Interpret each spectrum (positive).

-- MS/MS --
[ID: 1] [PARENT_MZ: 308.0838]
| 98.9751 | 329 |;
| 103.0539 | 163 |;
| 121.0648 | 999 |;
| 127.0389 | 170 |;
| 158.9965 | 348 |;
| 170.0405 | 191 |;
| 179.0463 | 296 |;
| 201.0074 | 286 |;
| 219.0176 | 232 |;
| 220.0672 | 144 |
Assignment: Probably not a sample metabolite as such: calcium adduct ion, CaC10H22NO5S+. tR 227 s.

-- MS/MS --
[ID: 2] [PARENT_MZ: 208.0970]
| 84.9579 | 32 |;
| 93.0704 | 59 | <C7H9+>;
| 103.0548 | 186 | <C8H7+>;
| 104.0616 | 29 |;
| 105.0629 | 27 |;
| 120.0814 | 999 | <C8H10N+ phenylalanine immonium>;
| 147.0916 | 116 |;
| 148.0978 | 53 |;
| 159.0935 | 73 |;
| 160.0959 | 26 |
Assignment: Likely N-acetylphenylalanine, CC(=O)NC(Cc1ccccc1)C(=O)O (C11H13NO3, [M+H]+). tR 229 s.
Possible structures for C11H13NO3 [M+H]+ (probability): N-acetylphenylalanine, CC(=O)NC(Cc1ccccc1)C(=O)O 87% | something else 13%

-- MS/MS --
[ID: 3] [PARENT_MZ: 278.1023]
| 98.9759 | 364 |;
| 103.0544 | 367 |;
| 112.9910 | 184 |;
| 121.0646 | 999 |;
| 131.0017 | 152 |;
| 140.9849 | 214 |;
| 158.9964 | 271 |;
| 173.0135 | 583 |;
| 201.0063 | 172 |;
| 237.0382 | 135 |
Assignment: Tentative composition C14H16NO5+. Some main peaks are unassigned, so the spectrum may be mixed. tR 232 s.

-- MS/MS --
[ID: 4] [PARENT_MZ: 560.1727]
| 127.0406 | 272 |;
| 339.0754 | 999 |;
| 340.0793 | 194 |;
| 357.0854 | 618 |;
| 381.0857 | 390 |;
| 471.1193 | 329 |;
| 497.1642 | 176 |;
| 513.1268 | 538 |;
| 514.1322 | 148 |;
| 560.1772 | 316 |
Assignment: Composition C25H31NNaO12+; not identified further. This ion alone may not settle the call. tR 232 s.

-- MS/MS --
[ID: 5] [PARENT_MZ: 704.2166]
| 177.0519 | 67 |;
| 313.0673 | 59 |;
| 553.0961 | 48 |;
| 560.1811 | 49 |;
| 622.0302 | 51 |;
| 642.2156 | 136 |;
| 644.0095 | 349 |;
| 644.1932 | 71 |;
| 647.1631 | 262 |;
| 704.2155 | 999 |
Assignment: Tentative composition C31H39NNaO16+. This ion alone may not settle the call. tR 252 s.

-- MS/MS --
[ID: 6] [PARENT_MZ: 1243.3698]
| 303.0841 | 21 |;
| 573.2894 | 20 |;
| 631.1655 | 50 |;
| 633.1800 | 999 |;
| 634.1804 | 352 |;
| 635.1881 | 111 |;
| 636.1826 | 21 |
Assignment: Composition C56H68NaO30+; not identified further. Some main peaks are unassigned, so the spectrum may be mixed. tR 258 s.

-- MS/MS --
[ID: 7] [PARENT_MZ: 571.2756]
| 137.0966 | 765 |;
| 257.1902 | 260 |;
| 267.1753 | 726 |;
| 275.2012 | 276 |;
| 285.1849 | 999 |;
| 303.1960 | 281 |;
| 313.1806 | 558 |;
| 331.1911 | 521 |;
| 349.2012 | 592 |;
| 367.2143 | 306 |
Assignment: Low-mass fragments fit 137.0966 C9H13O+. tR 270 s.

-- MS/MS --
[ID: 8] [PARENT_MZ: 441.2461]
| 147.0440 | 20 | <C9H7O2+>;
| 158.9936 | 11 | <C5H3O6+>;
| 203.0531 | 115 | <C6H12NaO6+>;
| 204.0541 | 16 |;
| 261.1835 | 37 | <C15H26NaO2+>;
| 279.1979 | 17 |;
| 349.0304 | 11 |;
| 385.0547 | 11 |;
| 439.2342 | 19 |;
| 441.2448 | 999 | <C21H38NaO8+ precursor>
Assignment: Likely formula C21H38O8 ([M+Na]+, ion C21H38NaO8+). A better scan would help confirm this. tR 276 s.

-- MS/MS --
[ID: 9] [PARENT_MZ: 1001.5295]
| 111.0441 | 113 | <C6H7O2+>;
| 129.0555 | 227 | <C6H9O3+>;
| 141.0190 | 158 | <C6H5O4+>;
| 171.0636 | 119 |;
| 189.0754 | 999 | <C8H13O5+>;
| 421.3483 | 291 | <C30H45O+>;
| 422.3518 | 93 |;
| 437.3360 | 75 |;
| 439.3566 | 76 |;
| 455.3531 | 101 | <C30H47O3+>
Assignment: Tentative composition C50H81O20+. tR 320 s.

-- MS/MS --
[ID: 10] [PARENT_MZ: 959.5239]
| 141.0192 | 157 | <C6H5O4+>;
| 147.0654 | 133 | <C6H11O4+>;
| 245.1894 | 91 |;
| 409.3479 | 91 | <C29H45O+>;
| 421.3466 | 999 | <C30H45O+>;
| 422.3502 | 283 |;
| 439.3571 | 812 | <C30H47O2+>;
| 440.3615 | 216 |;
| 455.3517 | 118 |;
| 457.3657 | 116 |
Assignment: [M+H]+ of C48H78O19; a weak lead is CC1OC(OC2C(O)C3(C)CCC4(C)C(=CCC5C6(C)CCC(OC7OC(C(=O)O)C(O)C(O)C7OC7OC(CO)C(O)C(O)C7O)C(C)(CO)C6CCC54C)C3CC2(C)C)C(O)C(O)C1O or something close to it. tR 325 s.

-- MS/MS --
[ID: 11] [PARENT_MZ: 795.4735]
| 399.1988 | 206 | <C16H27N6O6+>;
| 456.2264 | 172 | <C23H30N5O5+>;
| 541.3165 | 190 | <C32H45O7+>;
| 569.3074 | 358 | <C24H41N8O8+>;
| 570.3105 | 171 |;
| 654.3984 | 249 | <C34H52N7O6+>;
| 682.3891 | 507 |;
| 683.3979 | 320 |;
| 767.4768 | 294 |;
| 795.4748 | 999 | <C41H63N8O8+ precursor>
Assignment: Likely formula C41H62N8O8 ([M+H]+, ion C41H63N8O8+). Class: Carboxylic acids and derivatives. tR 372 s.
Possible structures for C41H62N8O8 [M+H]+ (probability): CC(C)CC1N=C(O)C(CC(C)C)N=C(O)C(CC(C)C)N=C(O)CN=C(O)CN=C(O)C(Cc2ccccc2)N=C(O)C2CCCN2C(=O)C2CCCN2C1=O 20% | CCC(C)C1N=C(O)C(CC(C)C)N=C(O)C(CC(C)C)N=C(O)CN=C(O)CN=C(O)C(Cc2ccccc2)N=C(O)C2CCCN2C(=O)C2CCCN2C1=O (in silico) 5% | CCC(C)C1N=C(O)C(CC(C)C)N=C(O)CN=C(O)CN=C(O)C(Cc2ccccc2)N=C(O)C2CCCN2C(=O)C2CCCN2C(=O)C(CC(C)C)N=C1O (in silico) 5% | CCC(C)C1N=C(O)CN=C(O)CN=C(O)C(Cc2ccccc2)N=C(O)C2CCCN2C(=O)C2CCCN2C(=O)C(CC(C)C)N=C(O)C(CC(C)C)N=C1O (in silico) 3% | something else 67%

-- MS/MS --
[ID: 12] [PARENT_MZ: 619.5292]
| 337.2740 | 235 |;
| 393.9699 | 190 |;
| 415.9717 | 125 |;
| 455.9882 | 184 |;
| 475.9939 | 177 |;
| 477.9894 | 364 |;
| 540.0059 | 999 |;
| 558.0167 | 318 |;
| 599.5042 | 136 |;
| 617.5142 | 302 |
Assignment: Tentative composition C39H71O5+. Some main peaks are unassigned, so the spectrum may be mixed. tR 613 s.

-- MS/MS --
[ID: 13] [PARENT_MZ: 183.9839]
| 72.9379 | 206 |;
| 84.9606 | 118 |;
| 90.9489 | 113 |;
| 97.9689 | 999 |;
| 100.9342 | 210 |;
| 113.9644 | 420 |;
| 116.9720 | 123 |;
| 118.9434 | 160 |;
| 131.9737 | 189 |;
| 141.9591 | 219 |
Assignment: Reads as inorganic or metal-containing ion. tR 814 s.

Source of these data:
Source given for the study: food metagenome
Instrument: maXis
Preparation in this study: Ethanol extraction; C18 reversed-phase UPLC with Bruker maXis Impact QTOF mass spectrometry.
Sample: extract: ethanol; method: C18 RP-UPLC, Bruker maXis Impact QTOF; material: food
Data set: ONR - Human Diet - QTOF
Repository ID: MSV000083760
